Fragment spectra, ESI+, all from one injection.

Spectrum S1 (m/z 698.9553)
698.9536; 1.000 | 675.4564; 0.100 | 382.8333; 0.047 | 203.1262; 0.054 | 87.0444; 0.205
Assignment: Reads as siloxane background ion. This scan alone may not settle the call. Retention time: 9.8 min.

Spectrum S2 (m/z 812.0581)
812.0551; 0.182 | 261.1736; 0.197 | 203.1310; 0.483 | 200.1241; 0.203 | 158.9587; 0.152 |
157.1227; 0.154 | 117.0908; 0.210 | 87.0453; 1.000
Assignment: By mass alone: 157.1227 C9H17O2+, 117.0908 C6H13O2+. Retention time: 10.4 min.

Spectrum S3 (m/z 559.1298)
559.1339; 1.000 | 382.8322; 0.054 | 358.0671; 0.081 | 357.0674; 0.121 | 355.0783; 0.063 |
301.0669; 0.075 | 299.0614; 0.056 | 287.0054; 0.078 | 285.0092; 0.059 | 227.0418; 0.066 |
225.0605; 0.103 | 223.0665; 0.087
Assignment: Reads as siloxane background ion. This scan alone may not settle the call. Retention time: 8.8 min.

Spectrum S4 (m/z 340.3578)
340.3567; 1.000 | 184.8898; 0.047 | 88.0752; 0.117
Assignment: Ion formula probably C22H46NO+. Retention time: 9.8 min.
Fragment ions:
  340.3567 C22H46NO+ precursor
  88.0752 C4H10NO+

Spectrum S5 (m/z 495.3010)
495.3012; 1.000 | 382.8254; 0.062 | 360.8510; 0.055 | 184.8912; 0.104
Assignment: Ion formula C29H45NaO3P+; adduct and structure open. Another ion of the same compound would help confirm this. Retention time: 9.6 min.

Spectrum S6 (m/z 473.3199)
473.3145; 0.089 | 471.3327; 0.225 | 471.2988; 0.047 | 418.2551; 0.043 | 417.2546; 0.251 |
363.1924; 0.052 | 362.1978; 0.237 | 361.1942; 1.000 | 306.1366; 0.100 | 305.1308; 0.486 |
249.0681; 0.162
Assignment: Likely formula C29H45O3P ([M+H]+, ion C29H46O3P+). Retention time: 9.6 min.

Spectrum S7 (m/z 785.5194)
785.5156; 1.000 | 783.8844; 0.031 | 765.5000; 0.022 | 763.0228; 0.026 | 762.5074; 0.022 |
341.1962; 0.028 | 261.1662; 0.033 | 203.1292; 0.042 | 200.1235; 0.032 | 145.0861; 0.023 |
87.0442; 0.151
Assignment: By mass alone: 145.0861 C7H13O3+, 87.0442 C4H7O2+. Retention time: 10.2 min.

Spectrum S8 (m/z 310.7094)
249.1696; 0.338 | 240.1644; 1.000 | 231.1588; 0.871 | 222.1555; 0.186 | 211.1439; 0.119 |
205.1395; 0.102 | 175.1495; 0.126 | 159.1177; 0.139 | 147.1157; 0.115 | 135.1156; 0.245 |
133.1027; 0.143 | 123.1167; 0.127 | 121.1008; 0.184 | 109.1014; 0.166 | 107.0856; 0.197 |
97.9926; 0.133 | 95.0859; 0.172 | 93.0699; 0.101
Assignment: By mass alone: 109.1014 C8H13+, 107.0856 C8H11+, 95.0859 C7H11+, 93.0699 C7H9+. Retention time: 7.7 min.

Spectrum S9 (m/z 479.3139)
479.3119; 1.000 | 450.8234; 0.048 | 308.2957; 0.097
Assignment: Ion formula C29H44NaO4+; adduct and structure open. Another ion of the same compound would help confirm this. Retention time: 7.0 min.

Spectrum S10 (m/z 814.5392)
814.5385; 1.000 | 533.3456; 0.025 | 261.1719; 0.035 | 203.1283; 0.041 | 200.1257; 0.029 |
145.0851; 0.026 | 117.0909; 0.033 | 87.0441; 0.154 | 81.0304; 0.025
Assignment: By mass alone: 117.0909 C6H13O2+, 87.0441 C4H7O2+. Retention time: 10.4 min.

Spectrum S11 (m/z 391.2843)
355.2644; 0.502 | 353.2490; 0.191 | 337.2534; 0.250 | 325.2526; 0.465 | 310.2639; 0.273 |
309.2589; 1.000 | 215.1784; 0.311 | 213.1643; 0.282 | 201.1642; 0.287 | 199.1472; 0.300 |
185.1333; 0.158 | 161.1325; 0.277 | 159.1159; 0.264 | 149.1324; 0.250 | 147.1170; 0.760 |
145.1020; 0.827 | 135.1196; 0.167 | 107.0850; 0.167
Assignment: [M+H]+ of C24H38O4; best candidate, uncertain: 12-Ketolithocholic acid, CC(CCC(=O)O)C1CCC2C3CCC4CC(O)CCC4(C)C3CC(=O)C12C. Retention time: 6.2 min.
Structure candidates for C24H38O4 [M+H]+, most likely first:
  12-Ketolithocholic acid, CC(CCC(=O)O)C1CCC2C3CCC4CC(O)CCC4(C)C3CC(=O)C12C, p=0.55
  CC(CC(O)C(=O)O)C1CCC2C3CCC4CCCCC4(C)C3CC(=O)C12C, p=0.05
  7beta-Hydroxy-12-oxo-5beta-cholan-24-oic Acid, CC(CCC(=O)O)C1CCC2C3C(O)CC4CCCCC4(C)C3CC(=O)C12C, p=0.04
  something else, p=0.36
Fragment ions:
  355.2644 C24H35O2+ (loss of 2 H2O)
  337.2534 C24H33O+ (loss of 3 H2O)
  325.2526 C23H33O+ (loss of CH6O3)
  213.1643 C16H21+ (loss of C8H18O4)
  201.1642 C15H21+ (loss of C9H18O4)
  185.1333 C14H17+
  161.1325 C12H17+
  149.1324 C11H17+
  147.1170 C11H15+
  145.1020 C11H13+
  107.0850 C8H11+

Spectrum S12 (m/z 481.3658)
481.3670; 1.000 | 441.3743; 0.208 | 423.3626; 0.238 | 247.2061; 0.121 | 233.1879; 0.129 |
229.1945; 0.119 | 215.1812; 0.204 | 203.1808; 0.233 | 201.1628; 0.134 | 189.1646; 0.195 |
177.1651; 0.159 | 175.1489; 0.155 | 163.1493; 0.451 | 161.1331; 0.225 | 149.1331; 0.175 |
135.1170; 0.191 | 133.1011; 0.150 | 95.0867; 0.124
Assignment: Likely formula C30H50O3 ([M+Na]+, ion C30H50NaO3+). Retention time: 7.7 min.
Fragment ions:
  481.3670 C30H50NaO3+ precursor
  441.3743 C30H49O2+ (loss of HNaO)
  423.3626 C30H47O+ (loss of H3NaO2)
  247.2061 C17H27O+
  233.1879 C14H26NaO+
  229.1945 C17H25+
  189.1646 C14H21+
  175.1489 C13H19+
  161.1331 C12H17+
  149.1331 C11H17+
  135.1170 C10H15+
  133.1011 C10H13+

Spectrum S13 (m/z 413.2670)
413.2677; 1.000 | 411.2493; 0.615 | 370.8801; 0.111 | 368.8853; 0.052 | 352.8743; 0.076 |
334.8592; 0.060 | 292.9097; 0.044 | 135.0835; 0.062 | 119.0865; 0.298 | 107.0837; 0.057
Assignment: Ion formula probably C24H38NaO4+. This scan alone may not settle the call. Retention time: 6.2 min.

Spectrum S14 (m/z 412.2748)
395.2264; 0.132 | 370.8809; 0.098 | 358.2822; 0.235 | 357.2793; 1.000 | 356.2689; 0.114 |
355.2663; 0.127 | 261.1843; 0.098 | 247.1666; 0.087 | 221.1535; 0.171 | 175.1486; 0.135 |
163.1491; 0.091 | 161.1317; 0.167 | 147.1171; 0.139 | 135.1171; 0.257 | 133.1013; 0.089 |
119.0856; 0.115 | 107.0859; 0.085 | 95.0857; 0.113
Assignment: By mass alone: 147.1171 C11H15+, 135.1171 C10H15+, 133.1013 C10H13+, 119.0856 C9H11+, 107.0859 C8H11+, 95.0857 C7H11+. Retention time: 6.5 min.

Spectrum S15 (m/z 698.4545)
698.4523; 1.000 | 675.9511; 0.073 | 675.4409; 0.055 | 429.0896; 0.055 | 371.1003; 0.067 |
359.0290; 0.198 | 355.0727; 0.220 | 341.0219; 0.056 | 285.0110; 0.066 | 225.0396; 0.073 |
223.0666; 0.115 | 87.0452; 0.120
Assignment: Reads as siloxane background ion. Retention time: 9.8 min.

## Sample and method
Sample origin: Mus musculus
Instrument: maXis
Study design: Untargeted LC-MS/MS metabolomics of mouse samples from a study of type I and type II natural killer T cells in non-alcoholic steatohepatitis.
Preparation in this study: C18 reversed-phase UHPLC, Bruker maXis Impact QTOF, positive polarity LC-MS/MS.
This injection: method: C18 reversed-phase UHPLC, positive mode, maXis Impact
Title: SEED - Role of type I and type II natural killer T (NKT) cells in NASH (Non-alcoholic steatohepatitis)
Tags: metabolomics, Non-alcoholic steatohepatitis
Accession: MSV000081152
